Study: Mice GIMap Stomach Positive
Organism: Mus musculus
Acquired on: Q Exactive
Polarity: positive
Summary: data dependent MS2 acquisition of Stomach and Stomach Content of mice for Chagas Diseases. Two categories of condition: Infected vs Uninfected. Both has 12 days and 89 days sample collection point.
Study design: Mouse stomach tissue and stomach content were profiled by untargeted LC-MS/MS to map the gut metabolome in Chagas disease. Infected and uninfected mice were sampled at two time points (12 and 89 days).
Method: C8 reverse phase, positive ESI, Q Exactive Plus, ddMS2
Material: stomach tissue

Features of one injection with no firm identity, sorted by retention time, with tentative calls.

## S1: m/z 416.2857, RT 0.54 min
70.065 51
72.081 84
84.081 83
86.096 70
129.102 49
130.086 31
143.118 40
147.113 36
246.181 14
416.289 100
By mass alone: 147.113 C6H15N2O2+, 143.118 C7H15N2O+, 130.086 C6H12NO2+, 129.102 C6H13N2O+, 86.096 C5H12N+, 84.081 C5H10N+, 72.081 C4H10N+, 70.065 C4H8N+. Commonly read as 86.096 (leucine or isoleucine immonium), 84.081 (lysine or pipecolate immonium), 70.065 (proline immonium), though other structures fit. Candidate ion formulas, none certain: C19H38N5O5+ (score 0.45, explains 94%). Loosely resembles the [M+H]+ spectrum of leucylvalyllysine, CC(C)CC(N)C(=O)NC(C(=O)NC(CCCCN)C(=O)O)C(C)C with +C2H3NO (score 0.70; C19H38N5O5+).

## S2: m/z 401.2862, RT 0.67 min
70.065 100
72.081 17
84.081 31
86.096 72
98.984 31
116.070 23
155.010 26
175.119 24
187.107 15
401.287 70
Tentatively Ile-Arg-Leu, CCC(C)C(N)C(=O)NC(CCCN=C(N)N)C(=O)NC(CC(C)C)C(=O)O or a related isomer (C18H36N6O4, [M+H]+). Class: Polypeptides. Estimated probability 0.52.
Assigned peaks: m/z 70.065 C4H8N+; m/z 72.081 C4H10N+; m/z 84.081 C5H10N+; m/z 86.096 C5H12N+; m/z 116.070 C5H10NO2+; m/z 175.119 C6H15N4O2+; m/z 187.107 C8H15N2O3+; m/z 401.287 precursor

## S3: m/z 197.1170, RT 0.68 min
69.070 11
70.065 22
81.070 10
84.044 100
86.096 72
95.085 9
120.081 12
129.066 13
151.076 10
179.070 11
By mass alone: 151.076 C9H11O2+, 129.066 C5H9N2O2+, 120.081 C8H10N+, 95.085 C7H11+, 86.096 C5H12N+, 81.070 C6H9+, 69.070 C5H9+. Commonly read as 86.096 (leucine or isoleucine immonium), though other structures fit.

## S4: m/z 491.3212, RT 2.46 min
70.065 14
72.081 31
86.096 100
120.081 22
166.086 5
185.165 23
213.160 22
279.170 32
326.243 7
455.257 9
Tentatively CC(C)CC(N)C(=O)NC(CC(C)C)C(=O)NC(C(=O)NC(Cc1ccccc1)C(=O)O)C(C)C or a related isomer (C26H42N4O5, [M+H]+). Class: Polypeptides. Estimated probability 0.53.
Assigned peaks: m/z 70.065 C4H8N+; m/z 72.081 C4H10N+; m/z 86.096 C5H12N+; m/z 120.081 C8H10N+; m/z 166.086 C9H12NO2+; m/z 185.165 C10H21N2O+; m/z 213.160 C11H21N2O2+; m/z 279.170 C15H23N2O3+; m/z 326.243 C17H32N3O3+

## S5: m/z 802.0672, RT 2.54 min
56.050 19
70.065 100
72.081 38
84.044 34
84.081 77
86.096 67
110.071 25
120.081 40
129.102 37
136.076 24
By mass alone: 136.076 C8H10NO+, 129.102 C6H13N2O+, 120.081 C8H10N+, 110.071 C5H8N3+, 86.096 C5H12N+, 84.081 C5H10N+, 84.044 C4H6NO+, 72.081 C4H10N+, 70.065 C4H8N+, 56.050 C3H6N+. Commonly read as 136.076 (tyrosine immonium), 120.081 (phenylalanine immonium), 110.071 (histidine immonium), though other structures fit.

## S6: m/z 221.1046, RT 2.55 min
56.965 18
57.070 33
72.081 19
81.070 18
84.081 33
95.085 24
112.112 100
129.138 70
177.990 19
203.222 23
Best ion formula, uncertain: C10H18KN2O+. This ion alone may not settle the call. Estimated probability 0.90.
Assigned peaks: m/z 57.070 C4H9+; m/z 72.081 C4H10N+; m/z 81.070 C6H9+; m/z 84.081 C5H10N+; m/z 95.085 C7H11+; m/z 112.112 C7H14N+; m/z 129.138 C7H17N2+

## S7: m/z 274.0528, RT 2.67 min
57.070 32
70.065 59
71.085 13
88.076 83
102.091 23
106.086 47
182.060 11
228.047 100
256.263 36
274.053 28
Ion formula C14H12NO3S+; adduct and structure open. A better scan would help confirm this.

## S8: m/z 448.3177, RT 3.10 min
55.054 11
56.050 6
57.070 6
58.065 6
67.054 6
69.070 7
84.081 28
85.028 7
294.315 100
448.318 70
Tentatively the lipid LPE O-18:1 (C23H48NO6P, [M+H-H2O]+). This ion alone may not settle the call. Estimated probability 0.55.
Assigned peaks: m/z 55.054 C4H7+; m/z 56.050 C3H6N+; m/z 57.070 C4H9+; m/z 58.065 C3H8N+; m/z 67.054 C5H7+; m/z 69.070 C5H9+; m/z 84.081 C5H10N+; m/z 85.028 C4H5O2+; m/z 294.315 C20H40N+; m/z 448.318 precursor

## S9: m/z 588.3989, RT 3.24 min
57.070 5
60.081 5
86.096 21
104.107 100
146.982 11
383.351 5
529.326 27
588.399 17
Tentatively the lipid LPC 21:0 (C29H60NO7P, [M+Na]+). Estimated probability 0.68.
Assigned peaks: m/z 57.070 C4H9+; m/z 60.081 C3H10N+; m/z 86.096 C5H12N+; m/z 104.107 C5H14NO+; m/z 146.982 C2H5NaO4P+; m/z 383.351 C24H47O3+; m/z 529.326 C26H51NaO7P+; m/z 588.399 precursor

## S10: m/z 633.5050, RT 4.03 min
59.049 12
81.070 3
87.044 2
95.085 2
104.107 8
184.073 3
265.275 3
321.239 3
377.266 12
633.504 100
By mass alone: 104.107 C5H14NO+, 95.085 C7H11+, 87.044 C4H7O2+, 81.070 C6H9+, 59.049 C3H7O+. Commonly read as 104.107 (choline), though other structures fit.

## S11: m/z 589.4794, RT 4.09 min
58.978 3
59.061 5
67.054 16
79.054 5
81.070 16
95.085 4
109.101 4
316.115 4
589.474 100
By mass alone: 109.101 C8H13+, 95.085 C7H11+, 81.070 C6H9+, 79.054 C6H7+, 67.054 C5H7+, 59.061 C2H7N2+. Candidate ion formulas, none certain: C33H69N2O2S2+ (score 0.10, explains 91%).

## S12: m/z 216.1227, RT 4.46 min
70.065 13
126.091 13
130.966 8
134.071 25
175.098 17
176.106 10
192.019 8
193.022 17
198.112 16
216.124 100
Best ion formula, uncertain: C11H14N5+. Estimated probability 0.69.
Assigned peaks: m/z 70.065 C4H8N+; m/z 134.071 C7H8N3+; m/z 175.098 C9H11N4+; m/z 176.106 C9H12N4+•; m/z 216.124 precursor

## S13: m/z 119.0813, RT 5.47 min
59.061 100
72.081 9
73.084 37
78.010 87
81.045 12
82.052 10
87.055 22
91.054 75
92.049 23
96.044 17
Best ion formula, uncertain: C4H11N2O2+.

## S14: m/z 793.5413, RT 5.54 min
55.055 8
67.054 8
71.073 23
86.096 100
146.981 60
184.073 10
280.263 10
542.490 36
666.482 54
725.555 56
By mass alone: 86.096 C5H12N+, 67.054 C5H7+, 55.055 C4H7+.

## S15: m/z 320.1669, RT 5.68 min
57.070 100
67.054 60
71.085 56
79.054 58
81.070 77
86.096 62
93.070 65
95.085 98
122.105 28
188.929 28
Best ion formula, uncertain: C18H26NO2S+. Estimated probability 0.56.
Assigned peaks: m/z 57.070 C4H9+; m/z 67.054 C5H7+; m/z 71.085 C5H11+; m/z 79.054 C6H7+; m/z 81.070 C6H9+; m/z 86.096 C5H12N+; m/z 93.070 C7H9+; m/z 95.085 C7H11+

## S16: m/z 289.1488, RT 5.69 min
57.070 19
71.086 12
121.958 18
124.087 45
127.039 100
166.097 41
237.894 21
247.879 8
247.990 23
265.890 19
By mass alone: 166.097 C8H12N3O+, 124.087 C6H10N3+, 71.086 C5H11+, 57.070 C4H9+.

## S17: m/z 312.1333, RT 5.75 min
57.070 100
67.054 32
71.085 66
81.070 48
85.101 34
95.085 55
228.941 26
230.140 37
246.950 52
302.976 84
Best ion formula, uncertain: C17H18N3O3+. This spectrum alone may not be enough to confirm it. Estimated probability 0.83.
Assigned peaks: m/z 57.070 C4H9+; m/z 67.054 C5H7+; m/z 71.085 C5H11+; m/z 81.070 C6H9+; m/z 95.085 C7H11+

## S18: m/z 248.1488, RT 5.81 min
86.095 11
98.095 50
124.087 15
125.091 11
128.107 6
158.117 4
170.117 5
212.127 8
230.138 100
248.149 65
Best ion formula, uncertain: C11H22NO5+. This ion alone may not settle the call. Estimated probability 0.78.
Assigned peaks: m/z 128.107 C7H14NO+; m/z 158.117 C8H16NO2+; m/z 170.117 C9H16NO2+; m/z 212.127 C11H18NO3+; m/z 230.138 C11H20NO4+; m/z 248.149 precursor

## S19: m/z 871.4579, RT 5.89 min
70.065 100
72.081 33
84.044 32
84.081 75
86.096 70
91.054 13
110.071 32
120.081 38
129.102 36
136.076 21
By mass alone: 136.076 C8H10NO+, 129.102 C6H13N2O+, 120.081 C8H10N+, 110.071 C5H8N3+, 91.054 C7H7+, 86.096 C5H12N+, 84.081 C5H10N+, 84.044 C4H6NO+, 72.081 C4H10N+, 70.065 C4H8N+. Commonly read as 136.076 (tyrosine immonium), 120.081 (phenylalanine immonium), 110.071 (histidine immonium), though other structures fit.

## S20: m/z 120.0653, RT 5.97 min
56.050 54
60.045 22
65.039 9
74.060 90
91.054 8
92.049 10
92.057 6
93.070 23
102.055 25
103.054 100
Ion C4H10NO3+, likely [M+H]+ of C4H9NO3; structure open. Class: Carboxylic acids and derivatives. Estimated probability 0.96.
Assigned peaks: m/z 56.050 C3H6N+; m/z 60.045 C2H6NO+; m/z 74.060 C3H8NO+; m/z 102.055 C4H8NO2+
Candidates for C4H9NO3 [M+H]+, with the chance of each: threonine, CC(O)C(N)C(=O)O (29%); O=C(O)CNCCO (7%); none of these (64%)

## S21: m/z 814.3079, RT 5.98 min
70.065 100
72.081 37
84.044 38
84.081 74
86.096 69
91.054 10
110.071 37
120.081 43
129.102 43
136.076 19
By mass alone: 136.076 C8H10NO+, 129.102 C6H13N2O+, 120.081 C8H10N+, 110.071 C5H8N3+, 91.054 C7H7+, 86.096 C5H12N+, 84.081 C5H10N+, 84.044 C4H6NO+, 72.081 C4H10N+, 70.065 C4H8N+. Commonly read as 136.076 (tyrosine immonium), 120.081 (phenylalanine immonium), 110.071 (histidine immonium), though other structures fit.

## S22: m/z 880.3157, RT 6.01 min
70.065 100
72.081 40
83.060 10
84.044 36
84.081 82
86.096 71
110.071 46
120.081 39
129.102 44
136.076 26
By mass alone: 136.076 C8H10NO+, 129.102 C6H13N2O+, 120.081 C8H10N+, 110.071 C5H8N3+, 86.096 C5H12N+, 84.081 C5H10N+, 84.044 C4H6NO+, 83.060 C4H7N2+, 72.081 C4H10N+, 70.065 C4H8N+. Commonly read as 136.076 (tyrosine immonium), 120.081 (phenylalanine immonium), 110.071 (histidine immonium), though other structures fit.

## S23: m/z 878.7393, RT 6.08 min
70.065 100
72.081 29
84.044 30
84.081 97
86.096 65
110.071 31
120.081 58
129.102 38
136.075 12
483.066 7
By mass alone: 136.075 C8H10NO+, 129.102 C6H13N2O+, 120.081 C8H10N+, 110.071 C5H8N3+, 86.096 C5H12N+, 84.081 C5H10N+, 84.044 C4H6NO+, 72.081 C4H10N+, 70.065 C4H8N+. Commonly read as 120.081 (phenylalanine immonium), 110.071 (histidine immonium), 86.096 (leucine or isoleucine immonium), though other structures fit.
